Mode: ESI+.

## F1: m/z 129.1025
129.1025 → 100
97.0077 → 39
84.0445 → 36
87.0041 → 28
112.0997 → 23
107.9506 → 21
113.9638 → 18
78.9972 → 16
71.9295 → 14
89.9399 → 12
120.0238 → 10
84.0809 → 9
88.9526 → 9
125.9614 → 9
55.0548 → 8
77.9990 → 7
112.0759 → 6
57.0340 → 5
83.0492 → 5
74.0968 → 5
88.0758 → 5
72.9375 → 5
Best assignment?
C6H13N2O+; most likely C6H12N2O as [M+H]+. No structure assigned. RT = 39 s

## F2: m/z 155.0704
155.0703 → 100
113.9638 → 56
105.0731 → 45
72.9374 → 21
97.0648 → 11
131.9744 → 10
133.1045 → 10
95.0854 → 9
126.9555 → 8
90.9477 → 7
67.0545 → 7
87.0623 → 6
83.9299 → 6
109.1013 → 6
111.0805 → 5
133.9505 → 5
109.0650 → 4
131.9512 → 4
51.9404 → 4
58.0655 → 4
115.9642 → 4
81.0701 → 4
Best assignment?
Tentative composition C8H11O3+. Much of the strong signal is not assigned to this ion. RT = 203 s

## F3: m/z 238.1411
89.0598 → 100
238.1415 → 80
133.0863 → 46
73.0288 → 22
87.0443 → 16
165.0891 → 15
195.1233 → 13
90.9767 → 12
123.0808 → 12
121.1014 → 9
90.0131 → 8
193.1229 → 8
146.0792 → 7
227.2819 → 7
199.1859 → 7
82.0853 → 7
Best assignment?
Tentative composition C11H21NNaO3+. RT = 250 s.
Fragment ions: 238.1415 precursor | 165.0891 C8H14NaO2+ | 123.0808 C8H11O+ | 121.1014 C9H13+ | 87.0443 C4H7O2+ | 73.0288 C3H5O2+
Candidates for C11H21NO3 [M+Na]+, with the chance of each: Hexaminolevulinate, CCCCCCOC(=O)CCC(=O)CN 13% | something else 87%

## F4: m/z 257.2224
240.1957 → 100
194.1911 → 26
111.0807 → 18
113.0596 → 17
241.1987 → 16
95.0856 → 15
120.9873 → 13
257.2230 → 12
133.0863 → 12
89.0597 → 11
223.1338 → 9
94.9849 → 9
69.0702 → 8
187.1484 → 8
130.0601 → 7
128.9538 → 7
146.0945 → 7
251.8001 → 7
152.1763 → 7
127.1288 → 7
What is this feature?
Tentative composition C14H29N2O2+. RT = 276 s.
Fragment ions: 257.2230 precursor | 240.1957 C14H26NO2+ | 194.1911 C13H24N+ | 113.0596 C6H9O2+ | 111.0807 C7H11O+ | 95.0856 C7H11+ | 69.0702 C5H9+

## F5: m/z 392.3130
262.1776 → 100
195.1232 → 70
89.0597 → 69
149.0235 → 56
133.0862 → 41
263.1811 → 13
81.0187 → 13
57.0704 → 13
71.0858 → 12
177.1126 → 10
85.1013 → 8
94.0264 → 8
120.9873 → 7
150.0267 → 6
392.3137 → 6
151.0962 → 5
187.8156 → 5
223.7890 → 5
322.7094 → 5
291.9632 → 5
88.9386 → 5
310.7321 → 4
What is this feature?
Tentative composition C22H43NNaO3+. RT = 440 s.
Fragment ions: 392.3137 precursor | 262.1776 C14H25NNaO2+ | 94.0264 C3H5NNaO+ | 85.1013 C6H13+ | 71.0858 C5H11+ | 57.0704 C4H9+

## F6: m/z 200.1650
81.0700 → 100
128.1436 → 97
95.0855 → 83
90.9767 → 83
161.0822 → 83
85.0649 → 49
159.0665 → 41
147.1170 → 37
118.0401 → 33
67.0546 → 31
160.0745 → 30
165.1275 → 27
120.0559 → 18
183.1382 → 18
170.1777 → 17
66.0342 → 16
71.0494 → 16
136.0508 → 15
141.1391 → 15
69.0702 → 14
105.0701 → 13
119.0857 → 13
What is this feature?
Tentative composition C11H22NO2+. RT = 452 s.
Fragment ions: 183.1382 C11H19O2+ | 165.1275 C11H17O+ | 147.1170 C11H15+ | 119.0857 C9H11+ | 105.0701 C8H9+ | 95.0855 C7H11+ | 85.0649 C5H9O+ | 81.0700 C6H9+ | 71.0494 C4H7O+ | 69.0702 C5H9+ | 67.0546 C5H7+

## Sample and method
Instrument: Q Exactive
Study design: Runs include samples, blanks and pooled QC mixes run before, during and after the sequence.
Project: Laboratory UC Berkeley Metabolomics
Tags: metabolomics, LC/MS
Accession: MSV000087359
